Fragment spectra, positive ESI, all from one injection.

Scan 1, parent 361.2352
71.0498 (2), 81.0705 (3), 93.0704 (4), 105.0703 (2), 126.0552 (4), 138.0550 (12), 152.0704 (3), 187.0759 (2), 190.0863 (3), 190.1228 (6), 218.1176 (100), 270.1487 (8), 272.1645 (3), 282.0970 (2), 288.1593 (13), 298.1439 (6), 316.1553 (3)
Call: Ion formula probably C20H34NaO4+. This ion alone may not settle the call. Some main peaks are unassigned, so the spectrum may be mixed. RT = 11.6 min

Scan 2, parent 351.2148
79.0548 (9, C6H7+), 81.0705 (11, C6H9+), 91.0547 (11, C7H7+), 93.0704 (11, C7H9+), 95.0496 (4, C6H7O+), 95.0860 (9, C7H11+), 105.0703 (14, C8H9+), 107.0495 (4, C7H7O+), 107.0859 (8, C8H11+), 109.0652 (4, C7H9O+), 109.1014 (4, C8H13+), 117.0702 (6, C9H9+), 119.0858 (9, C9H11+), 121.1013 (5, C9H13+), 129.0700 (5, C10H9+), 131.0857 (8, C10H11+), 133.1013 (5, C10H13+), 143.0855 (4, C11H11+), 145.1011 (6, C11H13+), 163.1117 (4, C11H15O+), 171.1168 (4, C13H15+), 191.1061 (5, C12H15O2+), 192.1104 (6), 310.1404 (8), 310.2359 (12), 315.1957 (5), 333.2010 (12), 351.2144 (100, precursor)
Call: Ion formula probably C18H32NaO5+. This scan alone may not settle the call. Confidence 0.68. RT = 11.5 min

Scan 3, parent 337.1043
71.0863 (2, C5H11+), 79.0549 (2, C6H7+), 81.0705 (4, C6H9+), 83.0498 (1, C5H7O+), 83.0863 (1, C6H11+), 91.0548 (2, C7H7+), 93.0704 (3, C7H9+), 95.0861 (3, C7H11+), 99.0809 (1, C6H11O+), 105.0703 (2, C8H9+), 107.0860 (2, C8H11+), 109.0648 (1, C7H9O+), 109.1015 (2, C8H13+), 117.0700 (1, C9H9+), 119.0857 (2, C9H11+), 121.1013 (1, C9H13+), 131.0857 (1, C10H11+), 133.1012 (2, C10H13+), 135.1168 (1, C10H15+), 137.0596 (1, C8H9O2+), 145.1013 (1, C11H13+), 147.1169 (1, C11H15+), 223.0868 (1), 237.1457 (1), 291.1590 (3), 301.2163 (2), 319.2280 (2), 337.1047 (100, precursor)
Call: Ion formula probably C18H18NaO5+. Confidence 0.58. RT = 11.6 min

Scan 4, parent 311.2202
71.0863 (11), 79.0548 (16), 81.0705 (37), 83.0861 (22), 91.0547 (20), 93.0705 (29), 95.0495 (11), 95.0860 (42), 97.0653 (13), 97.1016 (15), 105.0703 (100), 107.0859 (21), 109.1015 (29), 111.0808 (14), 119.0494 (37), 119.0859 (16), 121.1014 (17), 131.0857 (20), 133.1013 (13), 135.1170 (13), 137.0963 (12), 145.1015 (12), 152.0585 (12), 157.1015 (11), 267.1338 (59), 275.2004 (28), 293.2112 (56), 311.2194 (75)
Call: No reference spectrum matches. Formula: undetermined. Losses from the precursor: H2O to 293.2112, 2 H2O to 275.2004. Low-mass fragments fit 137.0963 C9H13O+, 135.1170 C10H15+, 133.1013 C10H13+, 121.1014 C9H13+, 119.0859 C9H11+, 111.0808 C7H11O+, 109.1015 C8H13+, 107.0859 C8H11+, 105.0703 C8H9+, 97.1016 C7H13+, 97.0653 C6H9O+, 95.0860 C7H11+, 95.0495 C6H7O+, 93.0705 C7H9+, 91.0547 C7H7+, 83.0861 C6H11+, 81.0705 C6H9+, 79.0548 C6H7+. Often a marker: 91.0547 (benzyl or tropylium); isomers are possible. RT = 11.6 min

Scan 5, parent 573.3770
79.0550 (4, C6H7+), 81.0706 (4, C6H9+), 93.0706 (6, C7H9+), 95.0860 (9, C7H11+), 99.0812 (6, C6H11O+), 105.0706 (6, C8H9+), 107.0860 (11, C8H11+), 109.0650 (10, C7H9O+), 109.1019 (4, C8H13+), 115.0761 (4, C6H11O2+), 119.0863 (6, C9H11+), 121.1020 (5, C9H13+), 123.0811 (5, C8H11O+), 135.0806 (14, C9H11O+), 135.1175 (4, C10H15+), 145.1020 (6, C11H13+), 149.0972 (4, C10H13O+), 159.1172 (4, C12H15+), 163.1127 (4, C11H15O+), 175.1126 (4, C12H15O+), 233.1149 (16), 291.1565 (31), 333.2037 (15), 391.2459 (33), 403.2485 (5, C24H35O5+), 473.2872 (23), 503.3359 (5, C30H47O6+ (C4H6O lost)), 573.3780 (100, precursor)
Call: Ion formula C34H53O7+; adduct and structure open. This scan alone may not settle the call. Confidence 0.92. RT = 11.6 min

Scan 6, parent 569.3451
79.0549 (1), 81.0706 (2, C6H9+), 86.0971 (1), 91.0547 (2, C7H7+), 93.0706 (2, C7H9+), 95.0494 (1), 95.0860 (2, C7H11+), 105.0707 (2, C8H9+), 107.0858 (2, C8H11+), 109.0654 (2, C7H9O+), 109.1018 (1, C8H13+), 119.0861 (1, C9H11+), 121.1015 (1), 133.1016 (1, C10H13+), 135.0809 (2, C9H11O+), 137.0958 (1), 143.0858 (1), 145.1017 (1), 159.1173 (1, C12H15+), 303.1571 (4, C16H24NaO4+), 317.1723 (1), 329.1713 (3), 347.1829 (28, C18H28NaO5+), 375.2138 (1), 387.2130 (3), 405.2249 (17, C21H34NaO6+), 499.3028 (16, C28H44NaO6+ (C4H6O lost)), 569.3450 (100, precursor)
Call: C32H50NaO7+; most likely C32H50O7 as [M+Na]+. No structure assigned. Confidence 0.84. RT = 11.7 min

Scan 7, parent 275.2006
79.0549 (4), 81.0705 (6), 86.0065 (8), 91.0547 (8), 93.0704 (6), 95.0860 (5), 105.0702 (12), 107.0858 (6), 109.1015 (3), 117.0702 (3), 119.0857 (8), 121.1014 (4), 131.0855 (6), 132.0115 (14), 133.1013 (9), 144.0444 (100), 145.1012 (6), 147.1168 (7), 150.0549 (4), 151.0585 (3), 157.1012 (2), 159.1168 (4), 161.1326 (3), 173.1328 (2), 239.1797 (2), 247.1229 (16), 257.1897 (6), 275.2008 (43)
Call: Ion formula C18H27O2+; adduct and structure open. Some main peaks are unassigned, so the spectrum may be mixed. RT = 11.6 min

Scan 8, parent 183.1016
81.0329 (10, C5H5O+), 81.0693 (4, C6H9+), 83.0486 (2), 95.0485 (2), 95.0849 (5, C7H11+ (C3H4O3 lost)), 105.0339 (3), 109.0287 (5, C6H5O2+ (C4H10O lost)), 109.1016 (3), 113.9640 (12), 118.9676 (19), 123.0807 (4, C8H11O+ (C2H4O2 lost)), 131.9744 (8), 137.0961 (3), 141.0699 (2), 141.9834 (5), 159.9693 (2), 165.0911 (100, C10H13O2+ (H2O lost)), 183.1021 (41, precursor)
Call: C10H15O3+; most likely C10H14O3 as [M+H]+. No structure assigned. Confidence 0.86. RT = 11.7 min

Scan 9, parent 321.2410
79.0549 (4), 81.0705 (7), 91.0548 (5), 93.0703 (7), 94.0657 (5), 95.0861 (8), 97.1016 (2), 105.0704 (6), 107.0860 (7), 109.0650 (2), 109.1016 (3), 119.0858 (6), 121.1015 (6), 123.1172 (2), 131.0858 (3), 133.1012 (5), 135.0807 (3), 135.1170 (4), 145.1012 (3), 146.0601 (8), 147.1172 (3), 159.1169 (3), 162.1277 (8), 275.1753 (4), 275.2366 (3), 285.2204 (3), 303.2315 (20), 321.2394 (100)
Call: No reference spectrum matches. Formula: undetermined. Losses from the precursor: H2O to 303.2315, 2 H2O to 285.2204, CH2O2 to 275.2366. Low-mass fragments fit 159.1169 C12H15+, 147.1172 C11H15+, 145.1012 C11H13+, 135.1170 C10H15+, 135.0807 C9H11O+, 133.1012 C10H13+, 131.0858 C10H11+, 123.1172 C9H15+, 121.1015 C9H13+, 119.0858 C9H11+, 109.1016 C8H13+, 109.0650 C7H9O+, 107.0860 C8H11+, 105.0704 C8H9+, 97.1016 C7H13+, 95.0861 C7H11+, 94.0657 C6H8N+, 93.0703 C7H9+, 91.0548 C7H7+, 81.0705 C6H9+, 79.0549 C6H7+. Often a marker: 91.0548 (benzyl or tropylium); isomers are possible. RT = 11.4 min

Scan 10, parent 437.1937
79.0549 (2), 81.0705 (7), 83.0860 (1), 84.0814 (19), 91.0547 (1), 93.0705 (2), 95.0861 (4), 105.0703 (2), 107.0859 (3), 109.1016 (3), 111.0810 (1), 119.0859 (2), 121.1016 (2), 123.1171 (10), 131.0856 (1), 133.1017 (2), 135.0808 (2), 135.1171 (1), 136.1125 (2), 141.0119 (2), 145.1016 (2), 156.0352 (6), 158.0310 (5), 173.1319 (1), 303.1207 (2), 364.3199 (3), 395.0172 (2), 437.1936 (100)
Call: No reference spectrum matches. Formula: undetermined. Low-mass fragments fit 145.1016 C11H13+, 136.1125 C9H14N+, 135.1171 C10H15+, 135.0808 C9H11O+, 133.1017 C10H13+, 131.0856 C10H11+, 123.1171 C9H15+, 121.1016 C9H13+, 119.0859 C9H11+, 111.0810 C7H11O+, 109.1016 C8H13+, 107.0859 C8H11+, 105.0703 C8H9+, 95.0861 C7H11+, 93.0705 C7H9+, 91.0547 C7H7+, 84.0814 C5H10N+, 83.0860 C6H11+, 81.0705 C6H9+, 79.0549 C6H7+. Often a marker: 84.0814 (lysine or pipecolate immonium); isomers are possible. RT = 11.6 min

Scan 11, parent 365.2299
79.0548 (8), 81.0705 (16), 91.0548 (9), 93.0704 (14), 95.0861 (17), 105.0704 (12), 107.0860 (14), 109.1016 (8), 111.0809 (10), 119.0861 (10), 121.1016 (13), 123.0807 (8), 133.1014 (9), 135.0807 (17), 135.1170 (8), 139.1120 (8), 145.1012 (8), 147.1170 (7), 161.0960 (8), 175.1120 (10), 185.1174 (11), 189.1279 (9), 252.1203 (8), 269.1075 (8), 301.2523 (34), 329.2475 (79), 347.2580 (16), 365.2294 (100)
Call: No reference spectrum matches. Formula: undetermined. Low-mass fragments fit 147.1170 C11H15+, 145.1012 C11H13+, 139.1120 C9H15O+, 135.1170 C10H15+, 135.0807 C9H11O+, 133.1014 C10H13+, 123.0807 C8H11O+, 121.1016 C9H13+, 119.0861 C9H11+, 111.0809 C7H11O+, 109.1016 C8H13+, 107.0860 C8H11+, 105.0704 C8H9+, 95.0861 C7H11+, 93.0704 C7H9+, 91.0548 C7H7+, 81.0705 C6H9+, 79.0548 C6H7+. RT = 11.6 min

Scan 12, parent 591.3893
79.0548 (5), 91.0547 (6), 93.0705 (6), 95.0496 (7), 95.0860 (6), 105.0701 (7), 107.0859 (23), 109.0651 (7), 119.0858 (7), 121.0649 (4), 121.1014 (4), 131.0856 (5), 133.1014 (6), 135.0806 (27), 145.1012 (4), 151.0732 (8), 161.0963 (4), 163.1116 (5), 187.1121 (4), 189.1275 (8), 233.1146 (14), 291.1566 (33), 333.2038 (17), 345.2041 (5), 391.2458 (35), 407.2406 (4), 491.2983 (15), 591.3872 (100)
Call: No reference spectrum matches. Formula: undetermined. Low-mass fragments fit 163.1116 C11H15O+, 145.1012 C11H13+, 135.0806 C9H11O+, 133.1014 C10H13+, 131.0856 C10H11+, 121.1014 C9H13+, 121.0649 C8H9O+, 119.0858 C9H11+, 109.0651 C7H9O+, 107.0859 C8H11+, 105.0701 C8H9+, 95.0860 C7H11+, 95.0496 C6H7O+, 93.0705 C7H9+, 91.0547 C7H7+, 79.0548 C6H7+. Often a marker: 91.0547 (benzyl or tropylium); isomers are possible. RT = 11.3 min

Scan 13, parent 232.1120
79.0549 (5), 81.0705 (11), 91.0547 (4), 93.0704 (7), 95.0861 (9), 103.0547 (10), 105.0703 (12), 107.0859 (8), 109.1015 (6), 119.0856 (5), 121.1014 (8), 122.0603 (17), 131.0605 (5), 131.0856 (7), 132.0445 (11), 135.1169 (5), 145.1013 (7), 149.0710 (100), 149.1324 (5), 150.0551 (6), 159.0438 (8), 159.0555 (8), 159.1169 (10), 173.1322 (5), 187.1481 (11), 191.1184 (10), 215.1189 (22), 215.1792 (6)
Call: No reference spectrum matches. Formula: undetermined. Low-mass fragments fit 121.1014 C9H13+, 109.1015 C8H13+, 107.0859 C8H11+, 105.0703 C8H9+, 103.0547 C8H7+, 95.0861 C7H11+, 93.0704 C7H9+, 81.0705 C6H9+. RT = 11.4 min

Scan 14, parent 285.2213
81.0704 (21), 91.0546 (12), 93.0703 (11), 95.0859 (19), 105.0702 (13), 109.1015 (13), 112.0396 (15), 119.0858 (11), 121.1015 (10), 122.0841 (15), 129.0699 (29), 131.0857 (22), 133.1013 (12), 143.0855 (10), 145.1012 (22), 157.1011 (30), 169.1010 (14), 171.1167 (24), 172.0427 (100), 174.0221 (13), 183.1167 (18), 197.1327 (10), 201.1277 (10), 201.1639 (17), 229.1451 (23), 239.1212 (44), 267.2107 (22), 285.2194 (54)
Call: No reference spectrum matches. Formula: undetermined. Losses from the precursor: H2O to 267.2107. Low-mass fragments fit 171.1167 C13H15+, 169.1010 C13H13+, 157.1011 C12H13+, 145.1012 C11H13+, 143.0855 C11H11+, 133.1013 C10H13+, 131.0857 C10H11+, 129.0699 C10H9+, 121.1015 C9H13+, 119.0858 C9H11+, 109.1015 C8H13+, 105.0702 C8H9+, 95.0859 C7H11+, 93.0703 C7H9+, 91.0546 C7H7+, 81.0704 C6H9+. RT = 11.5 min

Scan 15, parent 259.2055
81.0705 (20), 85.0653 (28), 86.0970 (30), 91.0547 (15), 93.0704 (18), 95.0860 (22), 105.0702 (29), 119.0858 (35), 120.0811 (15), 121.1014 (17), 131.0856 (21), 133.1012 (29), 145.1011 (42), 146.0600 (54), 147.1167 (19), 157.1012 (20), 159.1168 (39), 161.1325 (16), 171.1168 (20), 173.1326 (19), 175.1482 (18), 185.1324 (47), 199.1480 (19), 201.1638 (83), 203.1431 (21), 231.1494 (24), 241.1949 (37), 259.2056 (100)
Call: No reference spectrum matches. Formula: undetermined. Losses from the precursor: H2O to 241.1949, C4H8 to 203.1431. Low-mass fragments fit 173.1326 C13H17+, 171.1168 C13H15+, 161.1325 C12H17+, 159.1168 C12H15+, 157.1012 C12H13+, 147.1167 C11H15+, 145.1011 C11H13+, 133.1012 C10H13+, 131.0856 C10H11+, 121.1014 C9H13+, 119.0858 C9H11+, 105.0702 C8H9+, 95.0860 C7H11+, 93.0704 C7H9+, 91.0547 C7H7+, 85.0653 C5H9O+, 81.0705 C6H9+. Often a marker: 91.0547 (benzyl or tropylium); isomers are possible. RT = 11.5 min

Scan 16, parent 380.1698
79.0549 (18, C6H7+), 81.0341 (42, C5H5O+), 81.0705 (30, C6H9+), 83.0862 (21, C6H11+), 88.0399 (64, C3H6NO2+), 91.0546 (17, C7H7+), 93.0704 (44, C7H9+), 95.0860 (92, C7H11+), 105.0703 (45, C8H9+), 107.0860 (16, C8H11+), 121.0649 (15, C8H9O+), 123.0807 (100, C8H11O+), 138.0185 (36, C6H4NO3+), 138.0913 (27, C8H12NO+), 154.0502 (15, C7H8NO3+), 156.0290 (16, C6H6NO4+), 156.1024 (16, C8H14NO2+), 156.1747 (41), 163.0751 (15, C10H11O2+), 174.1131 (19, C8H16NO3+), 192.1383 (22, C12H18NO+), 202.1075 (84, C9H16NO4+), 232.0970 (35, C13H14NO3+), 242.1024 (40, C11H16NO5+), 318.1701 (18, C18H24NO4+ (CH2O3 lost)), 336.3259 (61), 364.1740 (53), 364.3204 (20)
Call: C19H26NO7+; most likely C19H25NO7 as [M+H]+. No structure assigned. Confidence 0.83. RT = 11.4 min

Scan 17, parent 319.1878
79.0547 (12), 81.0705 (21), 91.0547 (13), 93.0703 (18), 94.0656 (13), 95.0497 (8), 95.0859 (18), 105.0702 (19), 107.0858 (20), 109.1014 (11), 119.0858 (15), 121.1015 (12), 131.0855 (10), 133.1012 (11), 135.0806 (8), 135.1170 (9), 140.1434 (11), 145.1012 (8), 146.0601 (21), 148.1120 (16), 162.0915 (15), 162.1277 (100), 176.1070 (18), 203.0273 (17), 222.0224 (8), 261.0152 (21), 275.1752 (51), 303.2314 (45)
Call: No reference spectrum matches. Formula: undetermined. Low-mass fragments fit 162.1277 C11H16N+, 148.1120 C10H14N+, 140.1434 C9H18N+, 135.1170 C10H15+, 135.0806 C9H11O+, 133.1012 C10H13+, 121.1015 C9H13+, 119.0858 C9H11+, 109.1014 C8H13+, 107.0858 C8H11+, 105.0702 C8H9+, 95.0859 C7H11+, 95.0497 C6H7O+, 94.0656 C6H8N+, 93.0703 C7H9+, 91.0547 C7H7+, 81.0705 C6H9+, 79.0547 C6H7+. RT = 11.4 min

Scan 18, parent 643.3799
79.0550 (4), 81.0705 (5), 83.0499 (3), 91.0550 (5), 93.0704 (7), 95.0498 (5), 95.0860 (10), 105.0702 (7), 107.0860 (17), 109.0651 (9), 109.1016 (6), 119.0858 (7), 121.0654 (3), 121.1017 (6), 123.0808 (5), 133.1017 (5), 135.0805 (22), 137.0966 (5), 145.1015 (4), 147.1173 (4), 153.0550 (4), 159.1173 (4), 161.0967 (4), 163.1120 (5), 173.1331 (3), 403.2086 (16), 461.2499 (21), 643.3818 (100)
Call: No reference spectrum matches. Formula candidates: C32H55N2O11+ (100% of fragment height). Low-mass fragments fit 173.1331 C13H17+, 163.1120 C11H15O+, 159.1173 C12H15+, 153.0550 C8H9O3+, 147.1173 C11H15+, 145.1015 C11H13+, 137.0966 C9H13O+, 135.0805 C9H11O+, 133.1017 C10H13+, 123.0808 C8H11O+, 121.1017 C9H13+, 121.0654 C8H9O+, 119.0858 C9H11+, 109.1016 C8H13+, 109.0651 C7H9O+, 107.0860 C8H11+, 105.0702 C8H9+, 95.0860 C7H11+, 95.0498 C6H7O+, 93.0704 C7H9+, 91.0550 C7H7+, 81.0705 C6H9+. Often a marker: 91.0550 (benzyl or tropylium); isomers are possible. RT = 11.4 min

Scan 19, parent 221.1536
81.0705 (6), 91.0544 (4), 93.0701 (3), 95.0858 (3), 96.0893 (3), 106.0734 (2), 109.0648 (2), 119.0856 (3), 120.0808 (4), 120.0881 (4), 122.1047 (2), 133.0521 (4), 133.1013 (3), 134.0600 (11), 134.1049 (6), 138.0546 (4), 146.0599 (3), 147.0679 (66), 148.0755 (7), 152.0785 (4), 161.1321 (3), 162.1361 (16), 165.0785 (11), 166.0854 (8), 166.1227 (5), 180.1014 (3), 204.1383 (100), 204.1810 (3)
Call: Ion formula probably C14H21O2+. This spectrum alone may not be enough to confirm it. Some main peaks are unassigned, so the spectrum may be mixed. RT = 11.5 min

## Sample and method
Mass spectrometer: Q Exactive
Study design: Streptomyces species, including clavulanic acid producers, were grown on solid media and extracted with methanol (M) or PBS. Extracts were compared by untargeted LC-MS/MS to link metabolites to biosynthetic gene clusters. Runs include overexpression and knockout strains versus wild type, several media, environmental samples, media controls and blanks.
Sample: extract: methanol; medium: MYM; run type: medium control
Data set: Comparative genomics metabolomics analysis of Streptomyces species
